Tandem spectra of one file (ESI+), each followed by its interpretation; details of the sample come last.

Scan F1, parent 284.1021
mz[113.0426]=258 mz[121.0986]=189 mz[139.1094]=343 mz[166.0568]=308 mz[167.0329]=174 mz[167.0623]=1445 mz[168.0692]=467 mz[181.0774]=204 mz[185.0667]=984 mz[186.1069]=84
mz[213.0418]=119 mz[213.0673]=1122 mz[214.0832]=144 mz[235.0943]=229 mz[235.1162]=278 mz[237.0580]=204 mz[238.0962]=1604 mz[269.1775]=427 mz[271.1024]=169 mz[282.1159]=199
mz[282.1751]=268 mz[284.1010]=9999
Best ion formula, uncertain: C15H14N3O3+. This scan alone may not settle the call. RT 4.3 min.

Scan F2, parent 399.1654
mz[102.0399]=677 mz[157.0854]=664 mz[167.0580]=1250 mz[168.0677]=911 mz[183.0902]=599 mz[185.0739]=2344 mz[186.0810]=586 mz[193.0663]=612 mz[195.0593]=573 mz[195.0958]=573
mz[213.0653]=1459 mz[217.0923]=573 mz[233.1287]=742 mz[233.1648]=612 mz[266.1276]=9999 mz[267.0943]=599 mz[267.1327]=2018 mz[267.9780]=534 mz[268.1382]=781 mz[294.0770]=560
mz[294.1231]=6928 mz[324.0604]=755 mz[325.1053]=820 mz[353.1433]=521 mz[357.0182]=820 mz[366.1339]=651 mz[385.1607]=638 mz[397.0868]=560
C20H23N4O5+; most likely C20H22N4O5 as [M+H]+. No structure assigned. This scan alone may not settle the call. RT 4.3 min.
Candidates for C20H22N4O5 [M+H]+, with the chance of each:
- 0.18 CC(C)C(NC(=O)c1cc2c(cn1)[nH]c1ccccc12)C(=O)NC(CO)C(=O)O (in silico)
- 0.82 something else
Peak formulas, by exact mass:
- m/z 294.1231 C17H16N3O2+
- m/z 294.0770 C17H12NO4+
- m/z 266.1276 C16H16N3O+
- m/z 233.1287 C13H17N2O2+
- m/z 217.0923 C7H13N4O4+
- m/z 213.0653 C12H9N2O2+
- m/z 195.0958 C6H15N2O5+
- m/z 193.0663 C14H9O+
- m/z 183.0902 C12H11N2+
- m/z 157.0854 C8H13O3+

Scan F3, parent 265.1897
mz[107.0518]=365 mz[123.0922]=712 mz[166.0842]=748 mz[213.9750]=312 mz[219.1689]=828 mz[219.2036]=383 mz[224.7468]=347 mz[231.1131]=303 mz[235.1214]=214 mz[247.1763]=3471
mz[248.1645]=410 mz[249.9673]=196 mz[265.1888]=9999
Best ion formula, uncertain: C15H25N2O2+. RT 4.4 min.

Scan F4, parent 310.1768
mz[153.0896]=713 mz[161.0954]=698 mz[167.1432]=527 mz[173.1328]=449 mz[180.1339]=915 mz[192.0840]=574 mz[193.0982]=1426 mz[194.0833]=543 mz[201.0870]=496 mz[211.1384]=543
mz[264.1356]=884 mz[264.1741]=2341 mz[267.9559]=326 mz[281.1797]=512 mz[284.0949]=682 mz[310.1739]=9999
Precursor loses CH2O2 to 264.1741, C2H6O to 264.1356. Tentative formulas, best first: C12H28N3O4S+, score 0.16. RT 4.4 min.

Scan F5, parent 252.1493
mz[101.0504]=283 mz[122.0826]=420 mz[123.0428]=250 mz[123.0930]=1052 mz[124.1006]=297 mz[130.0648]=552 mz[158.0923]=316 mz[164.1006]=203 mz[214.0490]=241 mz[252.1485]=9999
Best ion formula, uncertain: C16H18N3+. RT 4.4 min.
Candidates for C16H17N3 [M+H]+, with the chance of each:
- 0.20 N-(1H-indol-3-ylmethyl)-2,6-dimethylpyridin-3-amine, Cc1ccc(NCc2c[nH]c3ccccc23)c(C)n1
- 0.05 N-(1H-indol-7-ylmethyl)-2,6-dimethylpyridin-3-amine, Cc1ccc(NCc2cccc3cc[nH]c23)c(C)n1
- 0.75 something else
Peak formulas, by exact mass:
- m/z 252.1485 C16H18N3+ (precursor)
- m/z 130.0648 C9H8N+
- m/z 123.0930 C7H11N2+

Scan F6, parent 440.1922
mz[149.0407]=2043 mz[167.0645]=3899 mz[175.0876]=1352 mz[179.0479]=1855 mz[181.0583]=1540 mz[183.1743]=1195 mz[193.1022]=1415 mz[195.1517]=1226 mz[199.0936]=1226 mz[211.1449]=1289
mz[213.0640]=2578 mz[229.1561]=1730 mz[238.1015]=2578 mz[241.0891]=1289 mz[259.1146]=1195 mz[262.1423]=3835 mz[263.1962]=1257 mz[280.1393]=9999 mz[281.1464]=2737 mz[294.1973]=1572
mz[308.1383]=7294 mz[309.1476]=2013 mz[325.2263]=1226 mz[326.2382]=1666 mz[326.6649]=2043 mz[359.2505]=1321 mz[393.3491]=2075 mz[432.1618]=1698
C22H26N5O5+; most likely C22H25N5O5 as [M+H]+. No structure assigned. This scan alone may not settle the call. RT 4.4 min.
Candidates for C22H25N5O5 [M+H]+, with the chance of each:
- 0.13 CC(C)CC(NC(=O)c1cc2c(cn1)[nH]c1ccccc12)C(=O)NC(CC(N)=O)C(=O)O (in silico)
- 0.87 something else
Peak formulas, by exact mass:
- m/z 294.1973 C19H24N3+
- m/z 281.1464 C14H21N2O4+
- m/z 280.1393 C12H18N5O3+
- m/z 211.1449 C11H19N2O2+
- m/z 193.1022 C15H13+
- m/z 179.0479 C13H7O+
- m/z 175.0876 C10H11N2O+

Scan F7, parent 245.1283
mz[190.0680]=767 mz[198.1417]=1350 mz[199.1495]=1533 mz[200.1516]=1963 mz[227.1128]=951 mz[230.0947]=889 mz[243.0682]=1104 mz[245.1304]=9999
Best ion formula, uncertain: C14H17N2O2+. This scan alone may not settle the call. RT 4.5 min.

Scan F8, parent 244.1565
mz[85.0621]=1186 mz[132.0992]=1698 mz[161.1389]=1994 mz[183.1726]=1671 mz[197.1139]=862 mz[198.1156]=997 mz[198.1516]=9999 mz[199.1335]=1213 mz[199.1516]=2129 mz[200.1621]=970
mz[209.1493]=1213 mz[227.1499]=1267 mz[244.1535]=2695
Best ion formula, uncertain: C12H22NO4+. This scan alone may not settle the call. RT 4.5 min.

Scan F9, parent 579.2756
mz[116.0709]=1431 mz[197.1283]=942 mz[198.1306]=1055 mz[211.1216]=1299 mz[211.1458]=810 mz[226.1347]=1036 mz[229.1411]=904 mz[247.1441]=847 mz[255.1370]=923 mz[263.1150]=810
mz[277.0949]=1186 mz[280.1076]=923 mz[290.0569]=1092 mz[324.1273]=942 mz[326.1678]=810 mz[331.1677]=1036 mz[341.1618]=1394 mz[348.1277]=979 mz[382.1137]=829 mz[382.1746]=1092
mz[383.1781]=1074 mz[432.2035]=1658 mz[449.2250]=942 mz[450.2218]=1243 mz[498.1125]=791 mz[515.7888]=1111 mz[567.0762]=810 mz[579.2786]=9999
Best ion formula, uncertain: C29H40N4NaO7+. Another ion of the same compound would help confirm this. RT 4.6 min.
Peak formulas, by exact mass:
- m/z 579.2786 C29H40N4NaO7+ (precursor)
- m/z 226.1347 C14H16N3+
- m/z 116.0709 C5H10NO2+

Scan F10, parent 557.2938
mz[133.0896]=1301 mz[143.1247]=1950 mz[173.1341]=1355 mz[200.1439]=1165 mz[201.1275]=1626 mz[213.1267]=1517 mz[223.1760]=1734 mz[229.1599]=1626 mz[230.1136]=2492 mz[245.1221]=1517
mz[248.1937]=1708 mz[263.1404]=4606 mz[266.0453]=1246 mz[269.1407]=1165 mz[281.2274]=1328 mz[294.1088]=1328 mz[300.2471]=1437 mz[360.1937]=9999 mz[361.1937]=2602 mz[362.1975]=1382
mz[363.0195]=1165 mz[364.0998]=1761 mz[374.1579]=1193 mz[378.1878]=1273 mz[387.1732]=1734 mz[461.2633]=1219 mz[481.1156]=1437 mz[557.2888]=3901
C29H41N4O7+; most likely C29H40N4O7 as [M+H]+. No structure assigned. This scan alone may not settle the call. RT 4.6 min.
Peak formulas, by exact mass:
- m/z 461.2633 C25H37N2O6+
- m/z 374.1579 C20H24NO6+
- m/z 281.2274 C21H29+
- m/z 266.0453 C15H8NO4+
- m/z 248.1937 C11H26N3O3+
- m/z 245.1221 C9H17N4O4+
- m/z 230.1136 C9H16N3O4+
- m/z 229.1599 C16H21O+
- m/z 223.1760 C8H23N4O3+
- m/z 213.1267 C15H17O+
- m/z 201.1275 C14H17O+
- m/z 200.1439 C14H18N+
- m/z 173.1341 C13H17+

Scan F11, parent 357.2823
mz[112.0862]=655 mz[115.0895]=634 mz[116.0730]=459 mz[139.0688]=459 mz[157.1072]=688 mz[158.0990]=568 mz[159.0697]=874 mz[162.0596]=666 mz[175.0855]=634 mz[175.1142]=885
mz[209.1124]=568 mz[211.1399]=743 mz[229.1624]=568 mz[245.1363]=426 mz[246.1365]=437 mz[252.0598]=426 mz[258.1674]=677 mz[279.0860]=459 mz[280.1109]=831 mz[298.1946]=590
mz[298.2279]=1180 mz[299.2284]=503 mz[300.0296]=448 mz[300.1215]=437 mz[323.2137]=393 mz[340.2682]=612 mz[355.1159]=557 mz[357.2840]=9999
Best ion formula, uncertain: C18H37N4O3+. This scan alone may not settle the call. RT 4.6 min.

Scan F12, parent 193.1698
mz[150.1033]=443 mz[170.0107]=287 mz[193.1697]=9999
Best ion formula, uncertain: C12H21N2+. This scan alone may not settle the call. RT 4.6 min.

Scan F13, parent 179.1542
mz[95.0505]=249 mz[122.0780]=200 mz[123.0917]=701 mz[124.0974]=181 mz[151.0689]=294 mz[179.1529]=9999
C11H19N2+; most likely C11H18N2 as [M+H]+. No structure assigned. RT 4.8 min.

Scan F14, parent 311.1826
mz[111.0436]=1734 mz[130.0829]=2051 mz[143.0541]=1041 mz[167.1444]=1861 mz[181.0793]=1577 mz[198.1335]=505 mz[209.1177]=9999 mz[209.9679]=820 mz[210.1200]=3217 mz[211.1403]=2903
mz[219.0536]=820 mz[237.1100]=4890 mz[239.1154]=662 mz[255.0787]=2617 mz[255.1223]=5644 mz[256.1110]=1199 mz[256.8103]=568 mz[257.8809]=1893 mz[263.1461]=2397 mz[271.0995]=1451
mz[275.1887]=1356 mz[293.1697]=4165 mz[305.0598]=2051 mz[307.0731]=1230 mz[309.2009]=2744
Best ion formula, uncertain: C17H27O5+. This scan alone may not settle the call. RT 4.9 min.

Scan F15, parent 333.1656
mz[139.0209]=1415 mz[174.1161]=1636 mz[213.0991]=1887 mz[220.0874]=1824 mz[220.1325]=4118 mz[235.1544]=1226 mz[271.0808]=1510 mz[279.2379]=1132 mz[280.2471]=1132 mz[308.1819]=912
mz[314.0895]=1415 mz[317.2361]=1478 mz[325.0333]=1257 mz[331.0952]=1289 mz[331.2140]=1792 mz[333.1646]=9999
Best ion formula, uncertain: C17H26NaO5+. Another ion of the same compound would help confirm this. RT 4.9 min.

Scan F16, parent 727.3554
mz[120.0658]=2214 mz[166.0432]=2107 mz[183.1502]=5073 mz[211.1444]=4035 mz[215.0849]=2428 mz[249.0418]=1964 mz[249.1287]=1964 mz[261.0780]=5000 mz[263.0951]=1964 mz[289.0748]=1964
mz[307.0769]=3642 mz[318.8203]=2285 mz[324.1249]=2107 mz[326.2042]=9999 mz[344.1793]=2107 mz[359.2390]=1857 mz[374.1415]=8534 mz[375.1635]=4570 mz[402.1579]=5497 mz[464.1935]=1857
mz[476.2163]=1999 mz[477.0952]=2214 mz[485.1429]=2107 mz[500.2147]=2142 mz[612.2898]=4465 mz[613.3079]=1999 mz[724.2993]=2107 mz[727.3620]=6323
Unassigned. RT 4.9 min.

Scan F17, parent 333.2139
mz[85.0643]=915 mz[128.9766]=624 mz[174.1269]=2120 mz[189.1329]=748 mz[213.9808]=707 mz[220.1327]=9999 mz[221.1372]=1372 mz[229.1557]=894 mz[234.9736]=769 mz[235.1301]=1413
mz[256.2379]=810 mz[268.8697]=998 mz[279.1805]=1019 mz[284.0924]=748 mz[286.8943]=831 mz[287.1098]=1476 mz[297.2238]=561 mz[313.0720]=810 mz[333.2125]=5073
Composition C19H29N2O3+; not identified further. This scan alone may not settle the call. RT 4.9 min.
Peak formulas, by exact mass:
- m/z 235.1301 C14H19O3+
- m/z 220.1327 C13H18NO2+
- m/z 174.1269 C12H16N+
- m/z 85.0643 C5H9O+

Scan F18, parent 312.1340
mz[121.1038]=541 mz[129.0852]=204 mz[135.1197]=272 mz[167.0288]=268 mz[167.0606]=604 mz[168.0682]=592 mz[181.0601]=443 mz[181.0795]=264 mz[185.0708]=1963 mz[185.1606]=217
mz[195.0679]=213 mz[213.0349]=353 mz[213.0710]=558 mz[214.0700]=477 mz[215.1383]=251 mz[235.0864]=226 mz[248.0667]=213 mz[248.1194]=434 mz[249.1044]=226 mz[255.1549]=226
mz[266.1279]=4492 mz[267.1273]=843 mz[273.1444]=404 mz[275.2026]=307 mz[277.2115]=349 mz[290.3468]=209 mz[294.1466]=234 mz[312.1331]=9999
C17H18N3O3+; most likely C17H17N3O3 as [M+H]+. No structure assigned. RT 5.0 min.
Peak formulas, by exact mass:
- m/z 312.1331 C17H18N3O3+ (precursor)
- m/z 266.1279 C16H16N3O+
- m/z 249.1044 C16H13N2O+
- m/z 248.1194 C16H14N3+
- m/z 235.0864 C15H11N2O+
- m/z 185.0708 C11H9N2O+
- m/z 181.0601 C8H9N2O3+
- m/z 167.0606 C11H7N2+

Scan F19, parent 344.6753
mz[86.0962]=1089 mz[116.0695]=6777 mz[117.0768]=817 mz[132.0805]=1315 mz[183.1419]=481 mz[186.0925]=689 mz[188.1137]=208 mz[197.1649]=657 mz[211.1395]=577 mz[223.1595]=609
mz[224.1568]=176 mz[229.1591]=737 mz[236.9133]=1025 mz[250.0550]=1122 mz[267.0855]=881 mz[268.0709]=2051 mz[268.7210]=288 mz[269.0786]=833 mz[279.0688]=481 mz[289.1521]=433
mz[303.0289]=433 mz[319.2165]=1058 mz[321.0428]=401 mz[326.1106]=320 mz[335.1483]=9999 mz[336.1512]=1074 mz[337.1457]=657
Low-mass fragments fit 116.0695 C5H10NO2+, 86.0962 C5H12N+. RT 5.0 min.

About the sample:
Sample origin: Staphylococcus caprae
Acquired on: maXis
Sample metadata: material: bacterial culture supernatant extract; extract: methanol; medium: Tryptic Soy Broth; setting: healthy human skin isolate
Study: Staphylococcus healthy skin isolates
